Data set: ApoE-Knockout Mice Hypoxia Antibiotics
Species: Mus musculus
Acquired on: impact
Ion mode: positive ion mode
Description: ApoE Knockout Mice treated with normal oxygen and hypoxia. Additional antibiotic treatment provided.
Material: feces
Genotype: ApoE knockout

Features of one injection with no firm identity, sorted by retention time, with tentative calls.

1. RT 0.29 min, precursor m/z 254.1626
98.059=9.8(C5H8NO+)  98.975=3.3  122.094=4.8  125.071=14.2(C6H9N2O+)  153.009=3.6  154.075=6.2  158.997=3.4  161.017=3.6
167.119=25.8(C9H15N2O+ (C2H5N3O lost))  168.125=3.5  194.131=5.9  195.114=100.0(C10H15N2O2+ (CH5N3 lost))  196.118=13.1  254.162=6.4(C11H20N5O2+ (precursor))
ID: [M+H]+ of C11H19N5O2; a weak lead is Verpacamide A, NC(N)=NCCCC1NC(=O)C2CCCN2C1=O or something close to it. Class: Carboxylic acids and derivatives. Confidence 0.65.
Chance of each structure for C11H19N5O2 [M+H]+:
Verpacamide A, NC(N)=NCCCC1NC(=O)C2CCCN2C1=O (0.65)
something else (0.35)

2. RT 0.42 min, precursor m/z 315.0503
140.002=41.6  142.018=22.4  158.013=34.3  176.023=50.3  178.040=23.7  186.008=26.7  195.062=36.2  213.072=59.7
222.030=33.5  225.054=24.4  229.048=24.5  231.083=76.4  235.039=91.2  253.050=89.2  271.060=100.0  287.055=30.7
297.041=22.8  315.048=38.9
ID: Tentative composition C16H11O7+. This scan alone may not settle the call. Much of the strong signal is not assigned to this ion.

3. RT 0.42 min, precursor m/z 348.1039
83.058=4.7  84.043=4.8  85.027=7.3  87.029=4.3  95.013=9.1(C5H3O2+)  97.028=4.7(C5H5O2+)  101.025=9.6  113.023=19.7(C5H5O3+)
126.078=23.0  127.086=5.7(C6H11N2O+)  128.045=100.0(C4H6N3O2+)  129.048=7.3  131.035=14.9(C8H5NO+•)  141.018=16.5(C6H5O4+)  172.072=93.4(C6H10N3O3+)  173.074=7.7
205.013=6.8  348.103=6.1(C12H18N3O9+ (precursor))
ID: Likely Cc1ncc([N+](=O)[O-])n1CCOC1OC(C(=O)O)C(O)C(O)C1O or a close isomer (C12H17N3O9, [M+H]+). Class: Organooxygen compounds. Confidence 0.76.
Chance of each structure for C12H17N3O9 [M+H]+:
Cc1ncc([N+](=O)[O-])n1CCOC1OC(C(=O)O)C(O)C(O)C1O (0.76)
something else (0.24)

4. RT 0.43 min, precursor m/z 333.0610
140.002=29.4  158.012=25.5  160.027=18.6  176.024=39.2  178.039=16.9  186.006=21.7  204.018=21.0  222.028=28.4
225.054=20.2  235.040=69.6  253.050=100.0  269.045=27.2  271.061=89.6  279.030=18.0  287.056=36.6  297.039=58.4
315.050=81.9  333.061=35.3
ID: Ranked ion formulas (unconfirmed): C14H15ClN2NaO4+ (score 0.09, explains 100%). Neutral losses: H2O to 315.050, 2 H2O to 297.039, CH2O2 to 287.056, CH2O2 + H2O to 269.045.

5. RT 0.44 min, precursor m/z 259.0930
84.043=100.0(C4H6NO+)  84.080=6.4(C5H10N+)  86.094=4.3  102.054=24.7  110.072=4.4  112.050=19.1  122.061=10.7(C7H8NO+)  129.824=5.1
130.049=48.9(C5H8NO3+)  131.054=4.7  140.002=6.9  142.032=4.4  148.060=14.8(C5H10NO4+)  167.079=6.0  180.053=4.6  189.011=5.0
215.141=14.9  235.080=4.1
ID: C10H15N2O6+; most likely C10H14N2O6 as [M+H]+. No structure assigned. Class: Carboxylic acids and derivatives. Confidence 0.85.
Chance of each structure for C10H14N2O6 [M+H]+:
O=C(O)CCC1N=C(O)C(CCC(=O)O)N=C1O (0.05)
PyroGlu-Glu, O=C(O)CCC(NC(=O)C1CCC(=O)N1)C(=O)O (0.05)
something else (0.90)

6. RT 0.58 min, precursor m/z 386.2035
86.095=6.4  102.054=10.8(C4H8NO2+)  103.055=6.6(C8H7+)  115.022=7.7  126.051=9.7  127.086=28.8(C6H11N2O+)  129.108=7.4  141.103=34.6(C7H13N2O+)
152.071=7.6(C8H10NO2+)  169.097=19.5(C8H13N2O2+)  173.091=100.0(C7H13N2O3+)  175.102=6.8  182.041=6.6(C3H8N3O6+)  186.125=85.5  187.127=11.8  195.047=7.2
195.115=6.6  211.149=6.4
ID: C16H28N5O6+; most likely C16H27N5O6 as [M+H]+. No structure assigned. Confidence 0.90.
Chance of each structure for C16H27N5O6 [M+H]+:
CC(C)C(NC(=O)C(N)CC(N)=O)C(=O)N1CCCC1C(=O)NCC(=O)O (in silico) (0.18)
something else (0.82)

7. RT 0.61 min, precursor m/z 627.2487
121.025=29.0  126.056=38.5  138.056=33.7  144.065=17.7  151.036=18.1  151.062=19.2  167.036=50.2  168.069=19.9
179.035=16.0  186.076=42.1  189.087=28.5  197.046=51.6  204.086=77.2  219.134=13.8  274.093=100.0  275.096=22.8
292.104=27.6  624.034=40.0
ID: By mass alone: 144.065 C6H10NO3+, 126.056 C6H8NO2+.

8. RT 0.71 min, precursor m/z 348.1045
85.028=5.2(C4H5O2+)  95.013=3.4  101.022=8.1  113.023=16.0(C5H5O3+)  123.007=3.2  126.079=16.8  128.046=100.0(C4H6N3O2+)  129.047=5.6
131.034=4.8(C5H7O4+)  137.072=3.5  141.019=12.1(C6H5O4+)  154.061=3.4  159.030=3.4  172.072=66.8(C6H10N3O3+)  173.075=5.9  348.104=3.4(C12H18N3O9+ (precursor))
ID: Likely Cc1ncc([N+](=O)[O-])n1CCOC1OC(C(=O)O)C(O)C(O)C1O or a close isomer (C12H17N3O9, [M+H]+). Class: Organooxygen compounds. Confidence 0.77.
Chance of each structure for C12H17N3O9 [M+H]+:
Cc1ncc([N+](=O)[O-])n1CCOC1OC(C(=O)O)C(O)C(O)C1O (0.77)
something else (0.23)

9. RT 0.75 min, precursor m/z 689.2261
121.027=5.2  126.079=12.3  128.045=7.6  141.018=4.8(C6H5O4+)  159.029=5.1(C6H7O5+)  167.036=3.1  172.072=84.5  173.074=4.3
186.075=3.1  204.088=7.1  274.092=6.1(C11H16NO7+)  348.104=100.0  349.106=12.2
ID: Tentative composition C25H41N2O20+. This scan alone may not settle the call. Confidence 0.61.

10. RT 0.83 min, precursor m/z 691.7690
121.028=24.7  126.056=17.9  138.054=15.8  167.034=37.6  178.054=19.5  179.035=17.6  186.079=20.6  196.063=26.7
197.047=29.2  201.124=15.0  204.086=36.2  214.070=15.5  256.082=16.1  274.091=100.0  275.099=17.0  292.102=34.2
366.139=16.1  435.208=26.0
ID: By mass alone: 126.056 C6H8NO2+.

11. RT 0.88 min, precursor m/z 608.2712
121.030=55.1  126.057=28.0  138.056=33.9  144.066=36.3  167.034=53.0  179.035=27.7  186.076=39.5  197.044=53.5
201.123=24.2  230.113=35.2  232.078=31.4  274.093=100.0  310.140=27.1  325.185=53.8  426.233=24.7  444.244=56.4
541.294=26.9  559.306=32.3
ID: By mass alone: 144.066 C6H10NO3+.

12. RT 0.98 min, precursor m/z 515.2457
126.054=14.7(C6H8NO2+)  137.059=17.6(C8H9O2+)  141.104=19.9  155.082=49.8(C7H11N2O2+)  169.099=15.1  170.047=13.9(C10H6N2O+•)  173.095=15.4(C12H13O+)  174.094=14.2
186.124=62.3(C8H16N3O2+)  201.127=34.4(C14H17O+)  205.082=23.3  214.068=12.7  214.117=14.9(C7H14N6O2+•)  274.096=13.7(C17H12N3O+)  275.091=12.7  302.133=100.0(C12H20N3O6+)
303.137=14.2  327.167=14.7
ID: C21H35N6O9+; most likely C21H34N6O9 as [M+H]+. No structure assigned. Class: Carboxylic acids and derivatives. This scan alone may not settle the call. Confidence 0.93.
Chance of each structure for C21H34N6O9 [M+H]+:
CC(C)C(NC(=O)C(N)CC(N)=O)C(=O)N1CCCC1C(=O)NCC(=O)NC(CCC(=O)O)C(=O)O (in silico) (0.19)
something else (0.81)

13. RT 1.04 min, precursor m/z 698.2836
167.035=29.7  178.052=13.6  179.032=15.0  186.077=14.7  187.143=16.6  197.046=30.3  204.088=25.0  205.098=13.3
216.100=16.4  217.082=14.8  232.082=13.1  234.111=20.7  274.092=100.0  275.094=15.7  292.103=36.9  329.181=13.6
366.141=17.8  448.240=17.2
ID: No annotation.

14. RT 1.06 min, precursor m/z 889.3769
126.055=32.1(C6H8NO2+)  132.105=14.2  138.055=23.0(C7H8NO2+)  144.066=14.4(C6H10NO3+)  186.077=47.9(C8H12NO4+)  204.054=10.8(C10H8N2O3+•)  204.086=100.0(C8H14NO5+)  214.071=11.3(C9H12NO5+)
233.151=78.8(C10H21N2O4+)  234.152=14.0  256.087=12.0(C17H10N3+)  274.093=59.1(C11H16NO7+)  275.090=10.6  276.102=11.3  292.104=21.9(C11H18NO8+)  316.106=13.5
436.227=17.4  657.233=22.8
ID: Tentative composition C35H61N4O22+. Confidence 0.71.

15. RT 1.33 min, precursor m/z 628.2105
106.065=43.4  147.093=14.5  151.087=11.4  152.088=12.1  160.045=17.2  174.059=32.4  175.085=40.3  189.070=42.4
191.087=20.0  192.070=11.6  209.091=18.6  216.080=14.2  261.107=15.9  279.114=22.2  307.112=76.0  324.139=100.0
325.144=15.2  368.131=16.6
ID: By mass alone: 106.065 C7H8N+.
